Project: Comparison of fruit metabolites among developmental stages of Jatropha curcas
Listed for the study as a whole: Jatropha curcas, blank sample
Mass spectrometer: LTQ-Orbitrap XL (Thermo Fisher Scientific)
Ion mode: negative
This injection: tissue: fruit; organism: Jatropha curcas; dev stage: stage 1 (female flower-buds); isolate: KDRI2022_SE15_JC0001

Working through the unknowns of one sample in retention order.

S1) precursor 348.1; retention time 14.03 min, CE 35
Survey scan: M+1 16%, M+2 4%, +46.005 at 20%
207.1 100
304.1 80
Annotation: [M-H]- of C16H19N3O4S; a weak lead is Ampicillin, CC1(C)SC2C(NC(=O)C(N)c3ccccc3)C(=O)N2C1C(=O)O or something close to it. A better scan would help confirm this. Confidence 0.56.
Possible structures for C16H19N3O4S [M-H]- (probability): Ampicillin, CC1(C)SC2C(NC(=O)C(N)c3ccccc3)C(=O)N2C1C(=O)O: 56%; CC1(C)SC2CN(NC(=O)Cc3ccccc3)C(=O)N2C1C(=O)O: 6%; Penicillin T, CC1(C)SC2C(NC(=O)Cc3ccc(N)cc3)C(=O)N2C1C(=O)O: 6%; cephradine, CC1=C(C(=O)O)N2C(=O)C(NC(=O)C(N)C3=CCC=CC3)C2SC1: 4%; not listed: 28%

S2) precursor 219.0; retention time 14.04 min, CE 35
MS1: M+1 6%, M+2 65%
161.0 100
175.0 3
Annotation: Composition C8H5Cl2O3-; not identified further. A better scan would help confirm this.

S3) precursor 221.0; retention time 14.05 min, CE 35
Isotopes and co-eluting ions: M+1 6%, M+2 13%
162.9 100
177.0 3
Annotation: Composition C8H5Cl2O3-; not identified further. The selected precursor is its M+2 isotope peak.

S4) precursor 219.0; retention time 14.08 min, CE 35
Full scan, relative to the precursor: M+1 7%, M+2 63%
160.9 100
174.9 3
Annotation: Tentative composition C8H5Cl2O3-.

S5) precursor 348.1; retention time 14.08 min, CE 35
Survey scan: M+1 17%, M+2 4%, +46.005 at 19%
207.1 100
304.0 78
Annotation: [M-H]- of C16H19N3O4S; a weak lead is Ampicillin, CC1(C)SC2C(NC(=O)C(N)c3ccccc3)C(=O)N2C1C(=O)O or something close to it. A better scan would help confirm this. Confidence 0.56.
Possible structures for C16H19N3O4S [M-H]- (probability): Ampicillin, CC1(C)SC2C(NC(=O)C(N)c3ccccc3)C(=O)N2C1C(=O)O: 56%; CC1(C)SC2CN(NC(=O)Cc3ccccc3)C(=O)N2C1C(=O)O: 6%; Penicillin T, CC1(C)SC2C(NC(=O)Cc3ccc(N)cc3)C(=O)N2C1C(=O)O: 6%; cephradine, CC1=C(C(=O)O)N2C(=O)C(NC(=O)C(N)C3=CCC=CC3)C2SC1: 4%; not listed: 28%

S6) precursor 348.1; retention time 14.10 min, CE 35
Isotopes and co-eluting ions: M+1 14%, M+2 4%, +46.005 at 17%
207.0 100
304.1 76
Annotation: [M-H]- of C16H19N3O4S; a weak lead is Ampicillin, CC1(C)SC2C(NC(=O)C(N)c3ccccc3)C(=O)N2C1C(=O)O or something close to it. A better scan would help confirm this. Confidence 0.56.
Possible structures for C16H19N3O4S [M-H]- (probability): Ampicillin, CC1(C)SC2C(NC(=O)C(N)c3ccccc3)C(=O)N2C1C(=O)O: 56%; CC1(C)SC2CN(NC(=O)Cc3ccccc3)C(=O)N2C1C(=O)O: 6%; Penicillin T, CC1(C)SC2C(NC(=O)Cc3ccc(N)cc3)C(=O)N2C1C(=O)O: 6%; cephradine, CC1=C(C(=O)O)N2C(=O)C(NC(=O)C(N)C3=CCC=CC3)C2SC1: 4%; not listed: 28%

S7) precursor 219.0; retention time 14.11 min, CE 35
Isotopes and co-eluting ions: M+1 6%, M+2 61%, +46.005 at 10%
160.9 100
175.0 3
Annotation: Tentative composition C8H5Cl2O3-. A better scan would help confirm this.

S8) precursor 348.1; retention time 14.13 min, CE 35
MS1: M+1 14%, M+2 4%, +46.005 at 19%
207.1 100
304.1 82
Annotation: [M-H]- of C16H19N3O4S; a weak lead is Ampicillin, CC1(C)SC2C(NC(=O)C(N)c3ccccc3)C(=O)N2C1C(=O)O or something close to it. A better scan would help confirm this. Confidence 0.56.
Possible structures for C16H19N3O4S [M-H]- (probability): Ampicillin, CC1(C)SC2C(NC(=O)C(N)c3ccccc3)C(=O)N2C1C(=O)O: 56%; CC1(C)SC2CN(NC(=O)Cc3ccccc3)C(=O)N2C1C(=O)O: 6%; Penicillin T, CC1(C)SC2C(NC(=O)Cc3ccc(N)cc3)C(=O)N2C1C(=O)O: 6%; cephradine, CC1=C(C(=O)O)N2C(=O)C(NC(=O)C(N)C3=CCC=CC3)C2SC1: 4%; not listed: 28%

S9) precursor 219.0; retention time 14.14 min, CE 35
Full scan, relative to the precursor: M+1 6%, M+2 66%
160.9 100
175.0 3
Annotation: Tentative composition C8H5Cl2O3-. A better scan would help confirm this.

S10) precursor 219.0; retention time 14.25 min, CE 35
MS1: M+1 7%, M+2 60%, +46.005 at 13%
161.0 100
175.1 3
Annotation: Tentative composition C8H5Cl2O3-. A better scan would help confirm this.

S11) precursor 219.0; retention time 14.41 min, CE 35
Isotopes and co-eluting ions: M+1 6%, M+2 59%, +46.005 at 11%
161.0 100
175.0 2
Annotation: Tentative composition C8H5Cl2O3-.

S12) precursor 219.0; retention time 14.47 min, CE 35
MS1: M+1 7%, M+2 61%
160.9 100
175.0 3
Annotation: Tentative composition C8H5Cl2O3-.

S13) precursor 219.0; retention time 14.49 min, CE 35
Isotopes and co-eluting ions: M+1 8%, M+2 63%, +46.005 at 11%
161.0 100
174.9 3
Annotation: Tentative composition C8H5Cl2O3-.

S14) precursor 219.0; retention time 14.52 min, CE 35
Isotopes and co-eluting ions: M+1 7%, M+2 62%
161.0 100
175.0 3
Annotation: [M-H]- of C8H6Cl2O3; best candidate, uncertain: 2,4-Dichlorophenoxyacetic acid, O=C(O)COc1ccc(Cl)cc1Cl.

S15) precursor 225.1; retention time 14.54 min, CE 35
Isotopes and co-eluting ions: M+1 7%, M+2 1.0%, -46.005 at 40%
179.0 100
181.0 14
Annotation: Tentative composition C7H13O8-. A better scan would help confirm this.

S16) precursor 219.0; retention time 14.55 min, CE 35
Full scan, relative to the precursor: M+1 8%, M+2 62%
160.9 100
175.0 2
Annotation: Tentative composition C8H5Cl2O3-.

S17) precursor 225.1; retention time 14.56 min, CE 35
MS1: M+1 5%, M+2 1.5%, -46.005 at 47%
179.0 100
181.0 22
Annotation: Tentative composition C7H13O8-. A better scan would help confirm this.

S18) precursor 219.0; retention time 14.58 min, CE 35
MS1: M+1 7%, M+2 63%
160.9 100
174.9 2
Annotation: Composition C8H5Cl2O3-; not identified further. A better scan would help confirm this.

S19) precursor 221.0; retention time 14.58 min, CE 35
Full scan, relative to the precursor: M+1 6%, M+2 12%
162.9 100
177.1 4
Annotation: Composition C8H5Cl2O3-; not identified further. The selected precursor is its M+2 isotope peak.
